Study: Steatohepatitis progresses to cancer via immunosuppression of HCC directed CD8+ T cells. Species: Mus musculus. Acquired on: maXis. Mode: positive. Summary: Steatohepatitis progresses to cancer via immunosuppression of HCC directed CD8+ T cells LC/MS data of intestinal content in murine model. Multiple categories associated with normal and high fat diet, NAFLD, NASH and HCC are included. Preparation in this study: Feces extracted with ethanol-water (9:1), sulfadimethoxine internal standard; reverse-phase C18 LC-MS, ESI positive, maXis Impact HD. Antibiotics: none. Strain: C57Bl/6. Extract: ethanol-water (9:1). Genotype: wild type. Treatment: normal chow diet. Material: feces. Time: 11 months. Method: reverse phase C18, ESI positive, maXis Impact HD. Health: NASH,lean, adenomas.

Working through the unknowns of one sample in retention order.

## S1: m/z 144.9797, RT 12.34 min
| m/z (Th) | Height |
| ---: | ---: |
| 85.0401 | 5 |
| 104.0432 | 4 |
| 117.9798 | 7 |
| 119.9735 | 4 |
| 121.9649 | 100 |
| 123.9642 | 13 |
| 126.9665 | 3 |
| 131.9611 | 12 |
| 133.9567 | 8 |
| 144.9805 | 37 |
Likely inorganic or metal-containing ion.

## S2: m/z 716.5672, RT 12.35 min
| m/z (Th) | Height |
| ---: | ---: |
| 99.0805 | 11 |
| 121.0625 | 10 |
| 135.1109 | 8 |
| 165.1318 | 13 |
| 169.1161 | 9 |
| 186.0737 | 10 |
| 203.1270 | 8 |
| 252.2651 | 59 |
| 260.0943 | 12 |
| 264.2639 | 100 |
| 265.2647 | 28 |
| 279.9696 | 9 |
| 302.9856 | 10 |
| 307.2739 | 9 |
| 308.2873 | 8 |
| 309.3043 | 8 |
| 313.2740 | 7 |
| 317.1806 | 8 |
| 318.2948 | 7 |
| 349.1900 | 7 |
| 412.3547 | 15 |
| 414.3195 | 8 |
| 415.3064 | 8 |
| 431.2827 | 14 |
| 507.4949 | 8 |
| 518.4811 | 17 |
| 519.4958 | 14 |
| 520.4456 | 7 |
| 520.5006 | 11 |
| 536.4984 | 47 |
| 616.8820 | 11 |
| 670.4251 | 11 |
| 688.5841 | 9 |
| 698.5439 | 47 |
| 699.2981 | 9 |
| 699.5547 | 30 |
The ion is C40H78NO9+. This scan alone may not settle the call.

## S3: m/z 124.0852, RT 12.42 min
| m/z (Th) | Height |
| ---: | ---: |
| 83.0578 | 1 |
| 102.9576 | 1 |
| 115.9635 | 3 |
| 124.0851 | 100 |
The ion is C6H10N3+. This scan alone may not settle the call.

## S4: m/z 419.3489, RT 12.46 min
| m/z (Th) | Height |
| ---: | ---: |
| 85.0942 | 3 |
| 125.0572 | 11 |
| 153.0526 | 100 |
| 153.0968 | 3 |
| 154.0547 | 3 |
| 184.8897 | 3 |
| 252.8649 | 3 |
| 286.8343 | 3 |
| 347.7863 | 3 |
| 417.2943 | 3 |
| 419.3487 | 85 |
Best ion formula, uncertain: C27H47O3+. This scan alone may not settle the call.
Peak formulas, by exact mass: 153.0526 C8H9O3+; 419.3487 C27H47O3+ (precursor)

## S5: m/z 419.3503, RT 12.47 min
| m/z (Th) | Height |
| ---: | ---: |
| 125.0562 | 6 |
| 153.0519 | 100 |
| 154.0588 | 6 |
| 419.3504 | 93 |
Best ion formula, uncertain: C27H47O3+. This scan alone may not settle the call. Much of the strong signal is not assigned to this ion.

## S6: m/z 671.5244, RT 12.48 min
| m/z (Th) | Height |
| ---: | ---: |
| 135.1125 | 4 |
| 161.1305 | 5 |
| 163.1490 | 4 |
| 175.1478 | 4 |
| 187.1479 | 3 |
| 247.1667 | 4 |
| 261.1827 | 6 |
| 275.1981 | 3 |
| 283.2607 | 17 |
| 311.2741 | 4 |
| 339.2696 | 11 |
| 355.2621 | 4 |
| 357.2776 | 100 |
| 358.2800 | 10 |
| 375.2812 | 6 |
Best ion formula, uncertain: C42H71O6+. This scan alone may not settle the call.
Peak formulas, by exact mass: 161.1305 C12H17+; 261.1827 C17H25O2+; 283.2607 C18H35O2+; 357.2776 C24H37O2+

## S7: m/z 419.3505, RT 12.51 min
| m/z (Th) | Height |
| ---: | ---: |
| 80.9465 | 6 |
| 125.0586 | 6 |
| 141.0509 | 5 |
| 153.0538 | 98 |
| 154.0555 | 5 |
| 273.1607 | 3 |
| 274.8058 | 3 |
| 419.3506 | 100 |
Best ion formula, uncertain: C27H47O3+. This scan alone may not settle the call.
Peak formulas, by exact mass: 125.0586 C7H9O2+; 153.0538 C8H9O3+; 419.3506 C27H47O3+ (precursor)

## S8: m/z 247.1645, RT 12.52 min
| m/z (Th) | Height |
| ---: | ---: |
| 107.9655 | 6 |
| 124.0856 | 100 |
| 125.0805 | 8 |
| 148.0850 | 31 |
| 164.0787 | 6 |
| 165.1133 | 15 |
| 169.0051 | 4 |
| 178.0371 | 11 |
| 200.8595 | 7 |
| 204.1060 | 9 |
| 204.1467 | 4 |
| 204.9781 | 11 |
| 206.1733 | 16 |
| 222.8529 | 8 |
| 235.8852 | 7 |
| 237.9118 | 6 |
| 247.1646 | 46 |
Best ion formula, uncertain: C12H19N6+. This scan alone may not settle the call.
Peak formulas, by exact mass: 124.0856 C6H10N3+; 125.0805 C5H9N4+; 148.0850 C8H10N3+ (C4H9N3 lost); 247.1646 C12H19N6+ (precursor)
